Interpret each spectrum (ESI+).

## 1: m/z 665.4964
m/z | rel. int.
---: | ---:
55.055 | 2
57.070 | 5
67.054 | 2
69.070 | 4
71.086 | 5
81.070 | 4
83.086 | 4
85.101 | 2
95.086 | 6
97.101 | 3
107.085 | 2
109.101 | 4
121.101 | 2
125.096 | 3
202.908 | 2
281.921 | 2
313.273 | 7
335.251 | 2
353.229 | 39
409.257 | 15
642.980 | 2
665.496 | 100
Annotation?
Ion formula probably C37H70NaO8+. Observed at 527 s.
Peak formulas, by exact mass: 55.055 = C4H7+; 57.070 = C4H9+; 67.054 = C5H7+; 69.070 = C5H9+; 71.086 = C5H11+; 81.070 = C6H9+; 83.086 = C6H11+; 85.101 = C6H13+; 95.086 = C7H11+; 97.101 = C7H13+; 107.085 = C8H11+; 109.101 = C8H13+; 121.101 = C9H13+; 125.096 = C8H13O+; 313.273 = C19H37O3+; 353.229 = C18H34NaO5+; 409.257 = C21H38NaO6+; 665.496 = C37H70NaO8+ precursor

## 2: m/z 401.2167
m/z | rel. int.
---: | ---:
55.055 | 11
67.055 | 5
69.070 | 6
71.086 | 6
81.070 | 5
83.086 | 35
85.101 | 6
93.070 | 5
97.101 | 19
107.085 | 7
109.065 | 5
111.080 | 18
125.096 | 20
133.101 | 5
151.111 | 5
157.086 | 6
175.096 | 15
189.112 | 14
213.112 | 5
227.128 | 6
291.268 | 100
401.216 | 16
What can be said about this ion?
Ion formula probably C20H33O8+. (p = 0.60). Observed at 527 s.
Peak formulas, by exact mass: 55.055 = C4H7+; 67.055 = C5H7+; 69.070 = C5H9+; 71.086 = C5H11+; 81.070 = C6H9+; 83.086 = C6H11+; 85.101 = C6H13+; 93.070 = C7H9+; 97.101 = C7H13+; 107.085 = C8H11+; 109.065 = C7H9O+; 111.080 = C7H11O+; 125.096 = C8H13O+; 133.101 = C10H13+; 151.111 = C10H15O+; 157.086 = C8H13O3+; 175.096 = C8H15O4+; 189.112 = C9H17O4+; 213.112 = C11H17O4+; 227.128 = C12H19O4+; 401.216 = C20H33O8+ precursor

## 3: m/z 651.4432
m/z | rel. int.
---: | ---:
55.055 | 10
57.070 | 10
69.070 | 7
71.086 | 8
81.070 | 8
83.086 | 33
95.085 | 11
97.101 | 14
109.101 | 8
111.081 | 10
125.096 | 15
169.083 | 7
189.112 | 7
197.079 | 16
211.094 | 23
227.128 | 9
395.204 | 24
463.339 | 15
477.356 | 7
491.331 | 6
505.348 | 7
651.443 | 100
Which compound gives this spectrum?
Ion formula probably C35H64NaO9+. Observed at 530 s.
Peak formulas, by exact mass: 55.055 = C4H7+; 57.070 = C4H9+; 69.070 = C5H9+; 71.086 = C5H11+; 81.070 = C6H9+; 83.086 = C6H11+; 95.085 = C7H11+; 97.101 = C7H13+; 109.101 = C8H13+; 111.081 = C7H11O+; 125.096 = C8H13O+; 169.083 = C7H14NaO3+; 189.112 = C9H17O4+; 197.079 = C8H14NaO4+; 211.094 = C9H16NaO4+; 227.128 = C12H19O4+; 395.204 = C19H32NaO7+; 463.339 = C26H48NaO5+; 505.348 = C28H50NaO6+; 651.443 = C35H64NaO9+ precursor

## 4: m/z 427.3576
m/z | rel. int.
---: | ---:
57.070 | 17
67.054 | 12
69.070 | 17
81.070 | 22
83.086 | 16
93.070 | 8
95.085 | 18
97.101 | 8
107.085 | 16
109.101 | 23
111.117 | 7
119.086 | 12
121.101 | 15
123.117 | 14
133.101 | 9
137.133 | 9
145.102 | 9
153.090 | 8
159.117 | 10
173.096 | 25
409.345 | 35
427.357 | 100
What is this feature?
Ion formula probably C29H47O2+. A better scan would help confirm this. (p = 0.85). Observed at 530 s.
Peak formulas, by exact mass: 57.070 = C4H9+; 67.054 = C5H7+; 69.070 = C5H9+; 81.070 = C6H9+; 83.086 = C6H11+; 93.070 = C7H9+; 95.085 = C7H11+; 97.101 = C7H13+; 107.085 = C8H11+; 109.101 = C8H13+; 111.117 = C8H15+; 119.086 = C9H11+; 121.101 = C9H13+; 123.117 = C9H15+; 133.101 = C10H13+; 137.133 = C10H17+; 145.102 = C11H13+; 153.090 = C9H13O2+; 159.117 = C12H15+; 173.096 = C12H13O+; 409.345 = C29H45O+ (loss of H2O); 427.357 = C29H47O2+ precursor

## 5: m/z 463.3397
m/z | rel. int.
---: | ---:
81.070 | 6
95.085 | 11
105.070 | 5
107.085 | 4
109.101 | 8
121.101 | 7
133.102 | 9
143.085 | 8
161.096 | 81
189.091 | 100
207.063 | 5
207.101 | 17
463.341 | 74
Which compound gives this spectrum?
Low-mass fragments fit 143.085 C11H11+, 133.102 C10H13+, 121.101 C9H13+, 109.101 C8H13+, 105.070 C8H9+, 95.085 C7H11+, 81.070 C6H9+. No formula scored well. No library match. Observed at 530 s.

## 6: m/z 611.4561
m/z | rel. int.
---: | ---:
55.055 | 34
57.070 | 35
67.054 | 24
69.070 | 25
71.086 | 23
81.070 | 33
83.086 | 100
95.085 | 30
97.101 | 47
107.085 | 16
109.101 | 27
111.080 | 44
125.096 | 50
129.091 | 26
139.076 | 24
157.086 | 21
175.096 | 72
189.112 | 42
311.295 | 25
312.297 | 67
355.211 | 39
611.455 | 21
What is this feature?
Low-mass fragments fit 157.086 C8H13O3+, 139.076 C8H11O2+, 129.091 C7H13O2+, 125.096 C8H13O+, 111.080 C7H11O+, 109.101 C8H13+, 107.085 C8H11+, 97.101 C7H13+, 95.085 C7H11+, 83.086 C6H11+, 81.070 C6H9+, 71.086 C5H11+, 69.070 C5H9+, 67.054 C5H7+, 57.070 C4H9+, 55.055 C4H7+. No formula scored well. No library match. Observed at 531 s.

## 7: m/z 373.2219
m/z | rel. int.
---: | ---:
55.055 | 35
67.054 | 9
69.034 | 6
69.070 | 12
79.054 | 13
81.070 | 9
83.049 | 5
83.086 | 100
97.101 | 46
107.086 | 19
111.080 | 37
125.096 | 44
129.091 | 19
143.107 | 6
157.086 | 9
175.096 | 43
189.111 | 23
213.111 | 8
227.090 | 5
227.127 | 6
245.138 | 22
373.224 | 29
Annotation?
Ion formula probably C19H33O7+. (p = 0.88). Observed at 531 s.
Peak formulas, by exact mass: 55.055 = C4H7+; 67.054 = C5H7+; 69.034 = C4H5O+; 69.070 = C5H9+; 79.054 = C6H7+; 81.070 = C6H9+; 83.049 = C5H7O+; 83.086 = C6H11+; 97.101 = C7H13+; 107.086 = C8H11+; 111.080 = C7H11O+; 125.096 = C8H13O+; 129.091 = C7H13O2+; 143.107 = C8H15O2+; 157.086 = C8H13O3+; 175.096 = C8H15O4+; 189.111 = C9H17O4+; 213.111 = C11H17O4+; 227.127 = C12H19O4+; 245.138 = C12H21O5+; 373.224 = C19H33O7+ precursor

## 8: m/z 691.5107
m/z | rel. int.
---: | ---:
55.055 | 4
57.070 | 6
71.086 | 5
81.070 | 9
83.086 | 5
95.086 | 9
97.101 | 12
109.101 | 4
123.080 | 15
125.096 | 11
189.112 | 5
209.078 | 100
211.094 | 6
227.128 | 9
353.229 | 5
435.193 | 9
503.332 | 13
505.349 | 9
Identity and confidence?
C39H72NaO8+; most likely C39H72O8 as [M+Na]+. No structure assigned. A better scan would help confirm this. (p = 0.87). Observed at 531 s.
Peak formulas, by exact mass: 55.055 = C4H7+; 57.070 = C4H9+; 71.086 = C5H11+; 81.070 = C6H9+; 83.086 = C6H11+; 95.086 = C7H11+; 97.101 = C7H13+; 109.101 = C8H13+; 123.080 = C8H11O+; 125.096 = C8H13O+; 189.112 = C9H17O4+; 209.078 = C9H14NaO4+; 211.094 = C9H16NaO4+; 227.128 = C12H19O4+; 353.229 = C18H34NaO5+; 505.349 = C28H50NaO6+

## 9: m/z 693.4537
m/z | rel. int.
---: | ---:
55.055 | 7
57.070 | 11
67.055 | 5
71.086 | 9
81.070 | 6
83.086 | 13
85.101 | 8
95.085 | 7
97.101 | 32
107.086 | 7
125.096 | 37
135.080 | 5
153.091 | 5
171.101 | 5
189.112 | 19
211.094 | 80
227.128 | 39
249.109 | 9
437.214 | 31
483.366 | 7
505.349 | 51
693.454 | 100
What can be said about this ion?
Ion formula probably C37H66NaO10+. Observed at 534 s.
Peak formulas, by exact mass: 55.055 = C4H7+; 57.070 = C4H9+; 67.055 = C5H7+; 71.086 = C5H11+; 81.070 = C6H9+; 83.086 = C6H11+; 85.101 = C6H13+; 95.085 = C7H11+; 97.101 = C7H13+; 107.086 = C8H11+; 125.096 = C8H13O+; 135.080 = C9H11O+; 153.091 = C9H13O2+; 171.101 = C9H15O3+; 189.112 = C9H17O4+; 211.094 = C9H16NaO4+; 227.128 = C12H19O4+; 249.109 = C12H18NaO4+; 437.214 = C21H34NaO8+; 505.349 = C28H50NaO6+; 693.454 = C37H66NaO10+ precursor

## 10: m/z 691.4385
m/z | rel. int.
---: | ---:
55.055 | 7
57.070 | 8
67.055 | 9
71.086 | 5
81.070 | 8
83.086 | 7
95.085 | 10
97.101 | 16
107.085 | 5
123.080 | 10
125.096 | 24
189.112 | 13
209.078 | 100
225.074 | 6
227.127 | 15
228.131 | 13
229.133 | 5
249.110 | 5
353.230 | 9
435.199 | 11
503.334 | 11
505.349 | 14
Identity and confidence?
Ion formula probably C37H64NaO10+. This ion alone may not settle the call. (p = 0.72). Observed at 534 s.
Peak formulas, by exact mass: 55.055 = C4H7+; 57.070 = C4H9+; 67.055 = C5H7+; 71.086 = C5H11+; 81.070 = C6H9+; 83.086 = C6H11+; 95.085 = C7H11+; 97.101 = C7H13+; 107.085 = C8H11+; 123.080 = C8H11O+; 125.096 = C8H13O+; 189.112 = C9H17O4+; 209.078 = C9H14NaO4+; 225.074 = C9H14NaO5+; 227.127 = C12H19O4+; 249.110 = C12H18NaO4+; 353.230 = C18H34NaO5+; 435.199 = C21H32NaO8+; 503.334 = C28H48NaO6+; 505.349 = C28H50NaO6+

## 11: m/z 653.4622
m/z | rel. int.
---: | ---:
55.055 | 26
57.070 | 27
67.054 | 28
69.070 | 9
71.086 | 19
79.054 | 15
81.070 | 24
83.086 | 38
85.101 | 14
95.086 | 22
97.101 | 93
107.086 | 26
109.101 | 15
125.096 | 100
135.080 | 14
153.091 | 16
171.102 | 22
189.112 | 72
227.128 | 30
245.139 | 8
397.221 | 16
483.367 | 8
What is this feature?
Ion formula probably C37H65O9+. (p = 0.77). Observed at 534 s.
Peak formulas, by exact mass: 55.055 = C4H7+; 57.070 = C4H9+; 67.054 = C5H7+; 69.070 = C5H9+; 71.086 = C5H11+; 79.054 = C6H7+; 81.070 = C6H9+; 83.086 = C6H11+; 85.101 = C6H13+; 95.086 = C7H11+; 97.101 = C7H13+; 107.086 = C8H11+; 109.101 = C8H13+; 125.096 = C8H13O+; 135.080 = C9H11O+; 153.091 = C9H13O2+; 171.102 = C9H15O3+; 189.112 = C9H17O4+; 227.128 = C12H19O4+; 245.139 = C12H21O5+; 397.221 = C21H33O7+; 483.367 = C28H51O6+

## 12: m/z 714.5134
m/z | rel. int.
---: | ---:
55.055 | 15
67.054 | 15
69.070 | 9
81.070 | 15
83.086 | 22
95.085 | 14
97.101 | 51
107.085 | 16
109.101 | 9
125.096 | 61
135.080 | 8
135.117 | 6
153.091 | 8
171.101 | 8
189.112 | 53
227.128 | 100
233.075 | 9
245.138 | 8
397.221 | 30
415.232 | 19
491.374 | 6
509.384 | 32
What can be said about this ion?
Ion formula probably C39H72NO10+. Observed at 535 s.
Peak formulas, by exact mass: 55.055 = C4H7+; 67.054 = C5H7+; 69.070 = C5H9+; 81.070 = C6H9+; 83.086 = C6H11+; 95.085 = C7H11+; 97.101 = C7H13+; 107.085 = C8H11+; 109.101 = C8H13+; 125.096 = C8H13O+; 135.080 = C9H11O+; 135.117 = C10H15+; 153.091 = C9H13O2+; 171.101 = C9H15O3+; 189.112 = C9H17O4+; 227.128 = C12H19O4+; 245.138 = C12H21O5+; 397.221 = C21H33O7+; 415.232 = C21H35O8+; 491.374 = C30H51O5+; 509.384 = C30H53O6+

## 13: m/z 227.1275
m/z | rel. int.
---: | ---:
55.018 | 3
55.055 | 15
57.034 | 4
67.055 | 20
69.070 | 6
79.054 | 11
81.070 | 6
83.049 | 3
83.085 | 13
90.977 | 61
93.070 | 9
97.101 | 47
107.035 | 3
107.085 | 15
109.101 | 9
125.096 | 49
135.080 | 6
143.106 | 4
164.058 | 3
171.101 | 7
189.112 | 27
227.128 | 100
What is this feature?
Ion formula C12H19O4+; adduct and structure open. (p = 0.99). Observed at 536 s.
Peak formulas, by exact mass: 55.018 = C3H3O+; 55.055 = C4H7+; 57.034 = C3H5O+; 67.055 = C5H7+; 69.070 = C5H9+; 79.054 = C6H7+; 81.070 = C6H9+; 83.049 = C5H7O+; 83.085 = C6H11+; 93.070 = C7H9+; 97.101 = C7H13+; 107.085 = C8H11+; 109.101 = C8H13+; 125.096 = C8H13O+; 135.080 = C9H11O+ (loss of C3H8O3); 143.106 = C8H15O2+ (loss of C4H4O2); 171.101 = C9H15O3+ (loss of C3H4O); 189.112 = C9H17O4+ (loss of C3H2); 227.128 = C12H19O4+ precursor

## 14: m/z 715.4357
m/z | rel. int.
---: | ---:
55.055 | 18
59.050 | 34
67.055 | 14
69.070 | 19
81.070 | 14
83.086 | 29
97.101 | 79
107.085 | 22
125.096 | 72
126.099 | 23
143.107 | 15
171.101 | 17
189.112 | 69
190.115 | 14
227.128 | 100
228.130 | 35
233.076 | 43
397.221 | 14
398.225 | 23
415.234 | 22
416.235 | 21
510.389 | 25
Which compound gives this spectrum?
Low-mass fragments fit 171.101 C9H15O3+, 143.107 C8H15O2+, 125.096 C8H13O+, 107.085 C8H11+, 97.101 C7H13+, 83.086 C6H11+, 81.070 C6H9+, 69.070 C5H9+, 67.055 C5H7+, 59.050 C3H7O+, 55.055 C4H7+. No formula scored well. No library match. Observed at 536 s.

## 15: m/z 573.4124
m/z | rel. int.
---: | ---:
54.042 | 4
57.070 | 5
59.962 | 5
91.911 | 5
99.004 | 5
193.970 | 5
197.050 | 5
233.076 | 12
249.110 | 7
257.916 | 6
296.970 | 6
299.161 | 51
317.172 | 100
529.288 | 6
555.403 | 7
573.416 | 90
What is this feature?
Formula candidates: C33H58NaO6+ 0.11. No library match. Observed at 536 s.

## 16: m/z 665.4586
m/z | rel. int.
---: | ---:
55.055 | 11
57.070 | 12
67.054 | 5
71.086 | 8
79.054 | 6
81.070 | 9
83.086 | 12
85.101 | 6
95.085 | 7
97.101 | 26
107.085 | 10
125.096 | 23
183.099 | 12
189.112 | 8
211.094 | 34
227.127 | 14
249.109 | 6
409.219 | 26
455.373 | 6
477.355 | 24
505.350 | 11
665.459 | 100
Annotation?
Ion formula probably C36H66NaO9+. Observed at 539 s.
Peak formulas, by exact mass: 55.055 = C4H7+; 57.070 = C4H9+; 67.054 = C5H7+; 71.086 = C5H11+; 79.054 = C6H7+; 81.070 = C6H9+; 83.086 = C6H11+; 85.101 = C6H13+; 95.085 = C7H11+; 97.101 = C7H13+; 107.085 = C8H11+; 125.096 = C8H13O+; 183.099 = C8H16NaO3+; 189.112 = C9H17O4+; 211.094 = C9H16NaO4+; 227.127 = C12H19O4+; 249.109 = C12H18NaO4+; 409.219 = C20H34NaO7+; 455.373 = C27H51O5+; 477.355 = C27H50NaO5+; 505.350 = C28H50NaO6+; 665.459 = C36H66NaO9+ precursor

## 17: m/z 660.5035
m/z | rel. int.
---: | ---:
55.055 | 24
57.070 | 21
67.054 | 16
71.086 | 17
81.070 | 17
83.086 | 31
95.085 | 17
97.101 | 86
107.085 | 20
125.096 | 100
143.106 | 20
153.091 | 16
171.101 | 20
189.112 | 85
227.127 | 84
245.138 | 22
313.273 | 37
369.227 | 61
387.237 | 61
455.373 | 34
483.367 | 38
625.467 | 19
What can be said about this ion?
Ion formula probably C36H70NO9+. Observed at 539 s.
Peak formulas, by exact mass: 55.055 = C4H7+; 57.070 = C4H9+; 67.054 = C5H7+; 71.086 = C5H11+; 81.070 = C6H9+; 83.086 = C6H11+; 95.085 = C7H11+; 97.101 = C7H13+; 107.085 = C8H11+; 125.096 = C8H13O+; 143.106 = C8H15O2+; 153.091 = C9H13O2+; 171.101 = C9H15O3+; 189.112 = C9H17O4+; 227.127 = C12H19O4+; 245.138 = C12H21O5+; 313.273 = C19H37O3+; 387.237 = C20H35O7+; 455.373 = C27H51O5+; 483.367 = C28H51O6+; 625.467 = C36H65O8+ (loss of H2O + NH3)

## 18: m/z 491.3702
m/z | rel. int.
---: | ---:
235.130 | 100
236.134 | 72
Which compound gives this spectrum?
Ion formula probably C28H52NaO5+. (p = 0.54). Observed at 541 s.
Peak formulas, by exact mass: 235.130 = C12H20NaO3+

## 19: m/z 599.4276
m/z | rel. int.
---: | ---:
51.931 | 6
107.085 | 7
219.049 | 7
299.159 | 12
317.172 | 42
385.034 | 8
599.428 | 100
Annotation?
Ion formula probably C35H60NaO6+. (p = 0.88). Observed at 542 s.
Peak formulas, by exact mass: 107.085 = C8H11+; 317.172 = C17H26NaO4+; 599.428 = C35H60NaO6+ precursor

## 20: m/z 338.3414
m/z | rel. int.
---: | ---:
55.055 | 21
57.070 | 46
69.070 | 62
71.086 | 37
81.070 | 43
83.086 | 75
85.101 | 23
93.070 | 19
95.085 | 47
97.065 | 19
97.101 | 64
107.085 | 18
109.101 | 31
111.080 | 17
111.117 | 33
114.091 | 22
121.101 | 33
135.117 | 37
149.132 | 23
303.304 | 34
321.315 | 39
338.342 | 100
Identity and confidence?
C22H44NO+; most likely C22H43NO as [M+H]+. No structure assigned. (p = 0.95). Observed at 546 s.
Peak formulas, by exact mass: 55.055 = C4H7+; 57.070 = C4H9+; 69.070 = C5H9+; 71.086 = C5H11+; 81.070 = C6H9+; 83.086 = C6H11+; 85.101 = C6H13+; 93.070 = C7H9+; 95.085 = C7H11+; 97.065 = C6H9O+; 97.101 = C7H13+; 107.085 = C8H11+; 109.101 = C8H13+; 111.080 = C7H11O+; 111.117 = C8H15+; 114.091 = C6H12NO+; 121.101 = C9H13+; 135.117 = C10H15+; 149.132 = C11H17+; 303.304 = C22H39+ (loss of H2O + NH3); 321.315 = C22H41O+ (loss of NH3); 338.342 = C22H44NO+ precursor

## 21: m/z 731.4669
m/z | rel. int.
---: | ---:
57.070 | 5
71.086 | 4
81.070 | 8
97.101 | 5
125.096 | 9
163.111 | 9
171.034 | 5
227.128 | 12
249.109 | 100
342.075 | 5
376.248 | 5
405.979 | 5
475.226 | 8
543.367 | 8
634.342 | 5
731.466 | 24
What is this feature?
Ion formula probably C40H68NaO10+. This ion alone may not settle the call. (p = 0.51). Observed at 547 s.
Peak formulas, by exact mass: 57.070 = C4H9+; 71.086 = C5H11+; 81.070 = C6H9+; 97.101 = C7H13+; 125.096 = C8H13O+; 163.111 = C11H15O+; 227.128 = C12H19O4+; 249.109 = C12H18NaO4+; 731.466 = C40H68NaO10+ precursor

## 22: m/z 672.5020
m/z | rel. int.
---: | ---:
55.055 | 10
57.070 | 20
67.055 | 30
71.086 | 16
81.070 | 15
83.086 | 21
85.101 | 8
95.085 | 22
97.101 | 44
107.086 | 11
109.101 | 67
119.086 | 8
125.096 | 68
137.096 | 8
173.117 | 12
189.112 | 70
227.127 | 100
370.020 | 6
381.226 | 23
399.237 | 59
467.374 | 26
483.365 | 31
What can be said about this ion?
Ion formula probably C37H70NO9+. Observed at 553 s.
Peak formulas, by exact mass: 55.055 = C4H7+; 57.070 = C4H9+; 67.055 = C5H7+; 71.086 = C5H11+; 81.070 = C6H9+; 83.086 = C6H11+; 85.101 = C6H13+; 95.085 = C7H11+; 97.101 = C7H13+; 107.086 = C8H11+; 109.101 = C8H13+; 119.086 = C9H11+; 125.096 = C8H13O+; 137.096 = C9H13O+; 173.117 = C9H17O3+; 189.112 = C9H17O4+; 227.127 = C12H19O4+; 399.237 = C21H35O7+; 467.374 = C28H51O5+

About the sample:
Source given for the study: environmental samples
Mass spectrometer: Q Exactive
Method: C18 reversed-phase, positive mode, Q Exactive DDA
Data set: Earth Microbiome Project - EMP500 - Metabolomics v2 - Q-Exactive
